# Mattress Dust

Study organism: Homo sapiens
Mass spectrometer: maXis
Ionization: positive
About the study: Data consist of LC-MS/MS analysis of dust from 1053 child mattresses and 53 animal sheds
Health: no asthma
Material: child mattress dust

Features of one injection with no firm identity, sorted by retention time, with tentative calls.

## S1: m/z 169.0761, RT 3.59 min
115.054; 26 <C9H7+ (C2H2N2 lost)> | 141.059; 3 | 169.076; 100 <C11H9N2+ (precursor)>
Result: Tentatively Norharman, c1ccc2c(c1)[nH]c1cnccc12 (C11H8N2, [M+H]+). This scan alone may not settle the call.
Candidates for C11H8N2 [M+H]+, with the chance of each: 0.55 Norharman, c1ccc2c(c1)[nH]c1cnccc12; 0.04 5-Carboline, c1ccc2c(c1)[nH]c1ccncc12; 0.41 not listed

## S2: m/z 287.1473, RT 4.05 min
157.082; 4 <C6H14NaO3+> | 215.126; 77 | 216.130; 9 | 217.134; 4 | 287.147; 100 <C12H24NaO6+ (precursor)>
Result: Likely formula C12H24O6 ([M+Na]+, ion C12H24NaO6+). This scan alone may not settle the call.
Candidates for C12H24O6 [M+Na]+, with the chance of each: 0.21 3-[2-[2-(2-propoxyethoxy)ethoxy]ethoxy]propanoic acid, CCCOCCOCCOCCOCCC(=O)O; 0.04 CC(O)COC(C)COC(C)COC(C)C(=O)O (in silico); 0.75 not listed

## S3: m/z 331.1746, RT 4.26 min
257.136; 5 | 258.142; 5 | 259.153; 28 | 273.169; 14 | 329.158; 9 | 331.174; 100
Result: Ion formula probably C14H28NaO7+. This scan alone may not settle the call.
Candidates for C14H28O7 [M+Na]+, with the chance of each: 0.10 CCCOCCOCCOCCOCCOCCC(=O)O; 0.07 2-[2-[2-[2-(2-butoxyethoxy)ethoxy]ethoxy]ethoxy]acetic acid, CCCCOCCOCCOCCOCCOCC(=O)O; 0.03 CC(CO)OCC(C)OCC(C)OCC(C)OCC(=O)O; 0.80 not listed

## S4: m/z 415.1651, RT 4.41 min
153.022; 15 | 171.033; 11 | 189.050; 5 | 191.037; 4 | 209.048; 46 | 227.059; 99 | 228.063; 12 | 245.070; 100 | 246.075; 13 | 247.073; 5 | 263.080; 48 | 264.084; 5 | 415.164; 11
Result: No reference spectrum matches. Candidate ion formulas, none certain: C17H27N4O6S+ (100% of fragment height).

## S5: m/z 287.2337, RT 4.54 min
109.100; 2 | 127.111; 14 <C8H15O+ from *C(=O)CCCCCCC> | 184.170; 100 <C11H22NO+ from *CCCNC(=O)CCCCCCC> | 185.174; 12
Result: [M+H]+ of C15H30N2O3, probably carboxymethyl-dimethyl-[3-(octanoylamino)propyl]azanium, CCCCCCCC(=O)NCCC[N+](C)(C)CC(=O)[O-].
Candidates for C15H30N2O3 [M+H]+, with the chance of each: 0.82 carboxymethyl-dimethyl-[3-(octanoylamino)propyl]azanium, CCCCCCCC(=O)NCCC[N+](C)(C)CC(=O)[O-]; 0.18 not listed

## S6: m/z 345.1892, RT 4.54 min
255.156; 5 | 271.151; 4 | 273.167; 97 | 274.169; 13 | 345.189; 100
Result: [M+Na]+ of C15H30O7; a weak lead is CCCCOCCOCCOCCOCCOCCC(=O)O or something close to it.
Candidates for C15H30O7 [M+Na]+, with the chance of each: 0.41 CCCCOCCOCCOCCOCCOCCC(=O)O; 0.59 not listed

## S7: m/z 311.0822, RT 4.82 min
92.050; 5 <C6H6N+ from *c1ccc(N)cc1> | 108.044; 40 <C6H6NO+> | 127.050; 9 <C5H7N2O2+> | 141.053; 5 | 154.061; 12 <C6H8N3O2+ from *Nc1cc(OC)nc(OC)n1> | 155.069; 6 <C8H11O3+> | 156.011; 39 <C6H6NO2S+ from *S(=O)(=O)c1ccc(N)cc1> | 156.077; 100 <C6H10N3O2+ from *Nc1cc(OC)nc(OC)n1> | 157.079; 8 | 173.057; 14 <C6H9N2O4+> | 218.024; 13 <C6H8N3O4S+ from *S(=O)(=O)Nc1cc(OC)nc(OC)n1> | 230.080; 6 | 245.104; 13 <C12H13N4O2+ (H2O2S lost)> | 311.082; 26 <C12H15N4O4S+ (precursor)>
Result: [M+H]+ of C12H14N4O4S, probably Sulfadimethoxine, COc1cc(NS(=O)(=O)c2ccc(N)cc2)nc(OC)n1.
Candidates for C12H14N4O4S [M+H]+, with the chance of each: 0.78 Sulfadimethoxine, COc1cc(NS(=O)(=O)c2ccc(N)cc2)nc(OC)n1; 0.09 sulphamoprine, COc1cc(OC)nc(NS(=O)(=O)c2ccc(N)cc2)n1; 0.05 Sulfadoxine, COc1ncnc(NS(=O)(=O)c2ccc(N)cc2)c1OC; 0.08 not listed

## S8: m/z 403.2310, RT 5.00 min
273.167; 11 | 313.203; 11 <C17H29O5+ (CH7NaO3 lost)> | 331.209; 100 | 332.210; 17 | 333.215; 5 | 403.230; 100 <C18H36NaO8+ (precursor)>
Result: Likely formula C18H36O8 ([M+Na]+, ion C18H36NaO8+).
Candidates for C18H36O8 [M+Na]+, with the chance of each: 0.30 CC(O)COC(C)COC(C)COC(C)COC(C)COCCC(=O)O; 0.12 CCC(C)COCCOCCOCCOCCOCCOCCC(=O)O; 0.03 CC(O)COC(C)COC(C)COC(C)COC(C)COC(C)C(=O)O (in silico); 0.55 not listed
